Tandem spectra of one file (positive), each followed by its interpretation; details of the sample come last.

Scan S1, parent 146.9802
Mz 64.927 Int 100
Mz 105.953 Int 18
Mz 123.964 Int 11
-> Reads as inorganic or metal-containing ion. tR 16.2 min.

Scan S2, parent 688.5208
Mz 87.044 Int 13 (C4H7O2+)
Mz 89.059 Int 100 (C4H9O2+)
Mz 133.086 Int 45 (C6H13O3+)
Mz 149.045 Int 3
Mz 177.112 Int 4
-> C34H74NO12+; most likely C34H70O12 as [M+NH4]+. No structure assigned. Likely class: Organooxygen compounds. tR 16.2 min.
Possible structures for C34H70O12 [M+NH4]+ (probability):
CCCCCCCCCCCCOCCOCCOCCOCCOCCOCCOCCOCCOCCOCCOCCO 0.36
CCCCCCCCCCC(C)OCCOCCOCCOCCOCCOCCOCCOCCOCCOCCOCCO (in silico) 0.04
something else 0.60

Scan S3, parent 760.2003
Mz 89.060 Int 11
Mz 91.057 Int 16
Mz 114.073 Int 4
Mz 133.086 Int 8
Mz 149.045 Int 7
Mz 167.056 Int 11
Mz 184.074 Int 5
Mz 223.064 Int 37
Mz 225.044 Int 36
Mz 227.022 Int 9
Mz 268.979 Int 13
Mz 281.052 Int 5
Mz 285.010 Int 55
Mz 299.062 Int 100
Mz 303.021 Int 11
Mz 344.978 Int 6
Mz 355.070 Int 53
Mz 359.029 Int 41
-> Reads as siloxane background ion. tR 16.2 min.

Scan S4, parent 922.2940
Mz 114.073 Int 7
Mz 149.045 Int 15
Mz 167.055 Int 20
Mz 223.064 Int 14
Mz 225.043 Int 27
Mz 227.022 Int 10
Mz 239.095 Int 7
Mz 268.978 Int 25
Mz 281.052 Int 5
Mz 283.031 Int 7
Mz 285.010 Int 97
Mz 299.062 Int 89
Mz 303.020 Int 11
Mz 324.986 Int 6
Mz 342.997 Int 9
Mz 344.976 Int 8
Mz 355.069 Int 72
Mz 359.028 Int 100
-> Reads as siloxane background ion. tR 16.2 min.

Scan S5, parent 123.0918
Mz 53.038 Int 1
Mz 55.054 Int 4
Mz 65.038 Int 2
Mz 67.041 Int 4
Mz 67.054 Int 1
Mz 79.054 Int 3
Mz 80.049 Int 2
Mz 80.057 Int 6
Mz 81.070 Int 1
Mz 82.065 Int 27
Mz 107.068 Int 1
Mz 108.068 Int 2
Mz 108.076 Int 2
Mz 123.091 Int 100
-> Formula candidates: C7H11N2+, score 0.88. The first would be C7H10N2 as [M+H]+. Assuming C7H11N2+: fragments: 82.065 C5H8N+, 81.070 C6H9+, 80.049 C5H6N+, 79.054 C6H7+, 67.054 C5H7+, 65.038 C5H5+, 55.054 C4H7+, 53.038 C4H5+. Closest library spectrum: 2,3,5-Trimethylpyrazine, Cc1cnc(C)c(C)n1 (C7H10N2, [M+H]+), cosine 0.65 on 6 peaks; too weak to name it. tR 16.3 min.

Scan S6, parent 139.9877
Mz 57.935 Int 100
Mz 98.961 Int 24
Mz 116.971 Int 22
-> Reads as inorganic or metal-containing ion. tR 16.3 min.

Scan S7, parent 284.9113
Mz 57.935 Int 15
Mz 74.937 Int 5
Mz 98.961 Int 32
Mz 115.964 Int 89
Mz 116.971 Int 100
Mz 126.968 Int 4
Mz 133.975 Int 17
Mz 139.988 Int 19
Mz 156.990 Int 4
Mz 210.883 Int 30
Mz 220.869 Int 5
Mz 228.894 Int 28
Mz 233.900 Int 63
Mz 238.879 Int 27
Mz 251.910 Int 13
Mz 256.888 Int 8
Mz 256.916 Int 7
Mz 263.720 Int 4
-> Reads as inorganic or metal-containing ion. tR 16.3 min.

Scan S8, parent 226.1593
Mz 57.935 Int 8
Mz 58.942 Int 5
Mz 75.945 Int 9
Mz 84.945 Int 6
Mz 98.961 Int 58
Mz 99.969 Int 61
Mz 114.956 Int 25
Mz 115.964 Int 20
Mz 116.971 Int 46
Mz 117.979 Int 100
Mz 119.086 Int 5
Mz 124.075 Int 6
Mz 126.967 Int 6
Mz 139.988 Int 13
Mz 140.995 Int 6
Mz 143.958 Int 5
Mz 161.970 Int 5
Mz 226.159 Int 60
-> No confident match or formula. tR 16.3 min.

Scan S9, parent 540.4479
Mz 81.070 Int 4
Mz 87.044 Int 4 (C4H7O2+)
Mz 89.059 Int 100
Mz 95.085 Int 5 (C7H11+)
Mz 103.039 Int 4 (C4H7O3+)
Mz 133.086 Int 54
Mz 177.112 Int 7
Mz 256.263 Int 14 (C16H34NO+)
Mz 266.284 Int 12 (C18H36N+)
Mz 284.295 Int 18 (C18H38NO+)
Mz 327.078 Int 10
Mz 383.140 Int 29
Mz 439.203 Int 45
Mz 495.265 Int 32
Mz 522.523 Int 7
-> Ion formula probably C28H62NO8+. tR 16.3 min.
Possible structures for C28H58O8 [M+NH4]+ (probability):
CCCCCCCCCCCCCCOCCOCCOCCOCCOCCOCCOCCO 0.38
something else 0.62

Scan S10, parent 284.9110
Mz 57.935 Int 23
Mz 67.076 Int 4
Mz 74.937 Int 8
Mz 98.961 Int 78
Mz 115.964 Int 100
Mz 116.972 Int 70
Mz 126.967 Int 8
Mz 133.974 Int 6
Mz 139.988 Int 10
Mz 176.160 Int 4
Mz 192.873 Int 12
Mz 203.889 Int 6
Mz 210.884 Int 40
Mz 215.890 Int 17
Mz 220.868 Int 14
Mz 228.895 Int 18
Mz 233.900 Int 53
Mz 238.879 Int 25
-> Reads as inorganic or metal-containing ion. tR 16.4 min.

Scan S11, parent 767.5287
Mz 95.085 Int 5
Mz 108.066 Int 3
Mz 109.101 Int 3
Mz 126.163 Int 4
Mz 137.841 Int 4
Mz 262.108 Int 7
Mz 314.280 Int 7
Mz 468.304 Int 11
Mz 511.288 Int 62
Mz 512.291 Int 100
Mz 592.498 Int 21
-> Ion formula C41H76NaO11+; adduct and structure open. This scan alone may not settle the call. tR 16.4 min.

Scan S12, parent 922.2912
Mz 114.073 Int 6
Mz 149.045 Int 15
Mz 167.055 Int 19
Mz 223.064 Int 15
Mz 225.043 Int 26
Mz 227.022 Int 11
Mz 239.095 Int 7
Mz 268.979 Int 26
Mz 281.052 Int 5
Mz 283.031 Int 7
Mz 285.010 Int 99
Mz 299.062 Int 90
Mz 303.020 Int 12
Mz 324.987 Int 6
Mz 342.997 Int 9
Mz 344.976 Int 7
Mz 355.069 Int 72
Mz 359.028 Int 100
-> Reads as siloxane background ion. tR 16.4 min.

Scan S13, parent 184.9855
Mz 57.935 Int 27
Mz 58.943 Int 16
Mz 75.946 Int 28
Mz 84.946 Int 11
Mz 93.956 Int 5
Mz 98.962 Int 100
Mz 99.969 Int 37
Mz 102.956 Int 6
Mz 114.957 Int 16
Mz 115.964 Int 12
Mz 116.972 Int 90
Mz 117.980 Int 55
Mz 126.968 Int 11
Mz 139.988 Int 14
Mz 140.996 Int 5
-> Reads as inorganic or metal-containing ion. tR 16.4 min.

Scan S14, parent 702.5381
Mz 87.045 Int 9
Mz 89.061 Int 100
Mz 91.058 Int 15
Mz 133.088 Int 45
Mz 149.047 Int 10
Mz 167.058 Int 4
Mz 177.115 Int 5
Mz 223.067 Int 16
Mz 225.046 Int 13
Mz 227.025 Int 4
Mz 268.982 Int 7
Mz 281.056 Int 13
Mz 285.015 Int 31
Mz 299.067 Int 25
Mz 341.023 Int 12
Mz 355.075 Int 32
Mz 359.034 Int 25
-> Ion formula probably C35H76NO12+. This scan alone may not settle the call. tR 16.4 min.

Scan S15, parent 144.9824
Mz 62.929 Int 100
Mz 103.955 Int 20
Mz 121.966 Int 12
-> Reads as inorganic or metal-containing ion. tR 16.5 min.

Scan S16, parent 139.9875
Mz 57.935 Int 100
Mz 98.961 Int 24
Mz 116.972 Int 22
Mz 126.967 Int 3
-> Reads as inorganic or metal-containing ion. tR 16.5 min.

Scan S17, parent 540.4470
Mz 87.044 Int 4 (C4H7O2+)
Mz 89.059 Int 100
Mz 95.085 Int 4
Mz 103.039 Int 4
Mz 133.086 Int 54
Mz 177.112 Int 6
Mz 256.263 Int 11 (C16H34NO+)
Mz 266.284 Int 8 (C18H36N+)
Mz 283.283 Int 5
Mz 284.292 Int 16
Mz 522.524 Int 5
-> C28H62NO8+; most likely C28H58O8 as [M+NH4]+. No structure assigned. Likely class: Organooxygen compounds. tR 16.5 min.
Possible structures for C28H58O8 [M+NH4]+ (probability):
CCCCCCCCCCCCCCOCCOCCOCCOCCOCCOCCOCCO 0.20
CCCCCCCCCCCCC(C)OCCOCCOCCOCCOCCOCCOCCO (in silico) 0.08
something else 0.72

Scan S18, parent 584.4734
Mz 87.044 Int 5 (C4H7O2+)
Mz 89.060 Int 100 (C4H9O2+)
Mz 133.086 Int 51 (C6H13O3+)
Mz 177.113 Int 7
Mz 282.281 Int 5
Mz 283.284 Int 11
Mz 284.287 Int 5
-> [M+NH4]+ of C30H62O9; a weak lead is CCCCCCCCCCCCCCOCCOCCOCCOCCOCCOCCOCCOCCO or something close to it. tR 16.5 min.
Possible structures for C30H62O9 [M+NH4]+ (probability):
CCCCCCCCCCCCCCOCCOCCOCCOCCOCCOCCOCCOCCO 0.58
CCCCCCCCCCCCOCC(C)OCC(C)OCCOCCOCCOCCOCCOCCO 0.06
something else 0.36

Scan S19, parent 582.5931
Mz 281.295 Int 23 (C18H37N2+)
Mz 282.279 Int 100 (C18H36NO+)
Mz 299.306 Int 21 (C18H39N2O+)
-> Ion formula probably C36H76N3O2+. tR 16.5 min.
Possible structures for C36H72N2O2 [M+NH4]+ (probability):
N-[2-(hexadecanoylamino)ethyl]octadecanamide, CCCCCCCCCCCCCCCCCC(=O)NCCNC(=O)CCCCCCCCCCCCCCC 0.43
something else 0.57

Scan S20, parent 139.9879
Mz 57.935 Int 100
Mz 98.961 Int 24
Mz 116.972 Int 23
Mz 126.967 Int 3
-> Reads as inorganic or metal-containing ion. tR 16.5 min.

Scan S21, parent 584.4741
Mz 87.043 Int 6 (C4H7O2+)
Mz 89.059 Int 100 (C4H9O2+)
Mz 133.085 Int 50 (C6H13O3+)
Mz 177.111 Int 6 (C8H17O4+)
Mz 282.278 Int 10 (C18H36NO+)
Mz 283.281 Int 21
Mz 284.284 Int 11
Mz 300.306 Int 5
-> [M+NH4]+ of C30H62O9; a weak lead is CCCCCCCCCCCCCCOCCOCCOCCOCCOCCOCCOCCOCCO or something close to it. Likely class: Organooxygen compounds. tR 16.5 min.
Possible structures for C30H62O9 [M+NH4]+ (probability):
CCCCCCCCCCCCCCOCCOCCOCCOCCOCCOCCOCCOCCO 0.58
CCCCCCCCCCCCOCC(C)OCC(C)OCCOCCOCCOCCOCCOCCO 0.06
something else 0.36

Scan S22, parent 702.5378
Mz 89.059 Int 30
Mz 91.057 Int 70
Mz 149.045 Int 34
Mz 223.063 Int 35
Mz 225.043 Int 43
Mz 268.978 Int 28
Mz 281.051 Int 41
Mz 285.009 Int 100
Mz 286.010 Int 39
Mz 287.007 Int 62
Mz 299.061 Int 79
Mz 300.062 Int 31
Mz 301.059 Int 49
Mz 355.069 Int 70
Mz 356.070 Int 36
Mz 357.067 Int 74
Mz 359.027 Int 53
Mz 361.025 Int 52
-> No confident match or formula. tR 16.6 min.

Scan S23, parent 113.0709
Mz 69.044 Int 100 (C3H5N2+)
Mz 90.000 Int 5
Mz 113.071 Int 13 (C5H9N2O+ (precursor))
-> [M+H]+ of C5H8N2O; a weak lead is OCCn1ccnc1 or something close to it. tR 16.6 min.
Possible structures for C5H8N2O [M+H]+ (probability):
OCCn1ccnc1 0.36
something else 0.64

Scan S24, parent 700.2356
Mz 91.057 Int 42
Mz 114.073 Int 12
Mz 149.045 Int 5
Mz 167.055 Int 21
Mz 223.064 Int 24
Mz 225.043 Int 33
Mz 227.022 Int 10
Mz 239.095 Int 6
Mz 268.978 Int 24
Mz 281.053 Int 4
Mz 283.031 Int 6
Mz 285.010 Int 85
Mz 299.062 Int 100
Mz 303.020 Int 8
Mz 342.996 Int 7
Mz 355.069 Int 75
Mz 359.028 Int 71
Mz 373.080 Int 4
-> Reads as siloxane background ion. tR 16.6 min.

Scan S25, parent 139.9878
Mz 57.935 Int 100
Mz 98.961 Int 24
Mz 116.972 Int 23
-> Reads as inorganic or metal-containing ion. tR 16.6 min.

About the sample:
Method: Orbitrap ID-X, LC-MS/MS
Run type: blank
Title: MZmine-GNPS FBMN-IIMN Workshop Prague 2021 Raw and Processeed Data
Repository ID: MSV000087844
